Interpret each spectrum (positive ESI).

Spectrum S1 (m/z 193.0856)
{89.037:171,90.046:217 = C7H6+•,102.047:143 = C8H6+•,105.071:260,115.052:153,119.046:189,133.064:999 = C9H9O+ (loss of C2H4O2),133.092:252,161.059:737 = C10H9O2+ (loss of CH4O),182.957:135}
Result: Ion C11H13O3+, likely [M+H]+ of C11H12O3; structure open. Class: Cinnamic acids and derivatives. Estimated probability 0.90. Retention time: 4.8 min.
Structure candidates, most likely first: methyl 4-methoxycinnamate, COC(=O)C=Cc1ccc(OC)cc1 as [M+H]+ (25%) | Sinapyl alcohol, COc1cc(C=CCO)cc(OC)c1O as [M+H-H2O]+ (4%) | not listed (71%)

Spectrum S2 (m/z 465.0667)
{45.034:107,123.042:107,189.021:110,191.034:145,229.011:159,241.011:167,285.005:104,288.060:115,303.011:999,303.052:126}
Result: Neutral losses: C6H12O6 to 285.005. Small ions: 45.034 C2H5O+. Retention time: 5.7 min.

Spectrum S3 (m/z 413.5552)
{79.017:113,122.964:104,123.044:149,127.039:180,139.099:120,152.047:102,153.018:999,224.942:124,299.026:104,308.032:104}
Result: Small ions: 123.044 C7H7O2+, 79.017 C5H3O+. Retention time: 6.1 min.

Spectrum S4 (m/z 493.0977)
{84.043:164,130.048:104,159.029:145 = C6H7O5+,216.064:187,302.041:137 = C15H10O7+•,317.066:999 = C16H13O7+,318.070:137,347.064:133,365.077:171,419.089:103}
Result: Ion C22H21O13+, likely [M+H]+ of C22H20O13; structure open. Class: Flavonoids. This scan alone may not settle the call. Estimated probability 0.73. Retention time: 8.1 min.
Structure candidates for C22H20O13 [M+H]+, most likely first: Methyl quercitin glucuronide, COC(=O)C1OC(Oc2c(-c3ccc(O)c(O)c3)oc3cc(O)cc(O)c3c2=O)C(O)C(O)C1O (14%) | CC(=O)OC1OC(Oc2c(-c3ccc(O)c(O)c3)oc3cc(O)cc(O)c3c2=O)C(O)C(O)C1O (3%) | not listed (83%)

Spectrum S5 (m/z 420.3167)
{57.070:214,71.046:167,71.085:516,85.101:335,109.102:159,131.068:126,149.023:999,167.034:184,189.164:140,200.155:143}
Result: Ion C26H43O4+, likely [M+H]+ of C26H42O4; structure open. Class: Benzene and substituted derivatives. The selected precursor is its M+1 isotope peak. Estimated probability 0.77. Retention time: 22.4 min.

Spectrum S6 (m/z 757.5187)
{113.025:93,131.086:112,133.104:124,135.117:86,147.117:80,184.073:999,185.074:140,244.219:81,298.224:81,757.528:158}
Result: Small ions: 147.117 C11H15+, 135.117 C10H15+, 131.086 C10H11+. Retention time: 23.0 min.

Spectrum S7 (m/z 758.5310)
{69.919:121,81.033:134 = C5H5O+,93.072:146,107.087:123,121.104:103,129.069:142 = C10H9+,151.103:119,184.072:999 = C5H15NO4P+,194.811:113,758.538:243 = C41H77NO9P+ (precursor)}
Result: Best ion formula, uncertain: C41H77NO9P+. Retention time: 23.6 min.

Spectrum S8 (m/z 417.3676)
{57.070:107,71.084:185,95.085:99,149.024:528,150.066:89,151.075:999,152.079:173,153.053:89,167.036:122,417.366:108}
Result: Small ions: 95.085 C7H11+, 57.070 C4H9+. Retention time: 24.7 min.

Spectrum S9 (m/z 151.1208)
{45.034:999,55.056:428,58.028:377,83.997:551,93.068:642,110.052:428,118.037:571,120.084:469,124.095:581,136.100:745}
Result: Not annotated. Retention time: 26.9 min.

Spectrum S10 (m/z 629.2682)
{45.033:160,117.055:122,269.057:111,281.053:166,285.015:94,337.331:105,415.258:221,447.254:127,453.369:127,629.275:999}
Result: Small ions: 117.055 C5H9O3+, 45.033 C2H5O+. Retention time: 27.0 min.

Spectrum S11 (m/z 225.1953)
{55.057:113,69.050:138,81.046:118,95.060:574 = C5H7N2+,123.090:113,135.094:118,151.126:118,165.053:118,167.996:113,207.186:999 = C13H23N2+ (loss of H2O)}
Result: Ion C13H25N2O+, likely [M+H]+ of C13H24N2O; structure open. Estimated probability 0.78. Retention time: 27.1 min.

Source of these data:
Organism or sample type: Nepenthes x ventrata
Instrument: Bruker Daltonics maXis series
This injection: extract: polar (methanol buffer); time: 72 h; treatment: untreated (no prey); method: concentrated injection, positive mode; material: pitcher tissue
Data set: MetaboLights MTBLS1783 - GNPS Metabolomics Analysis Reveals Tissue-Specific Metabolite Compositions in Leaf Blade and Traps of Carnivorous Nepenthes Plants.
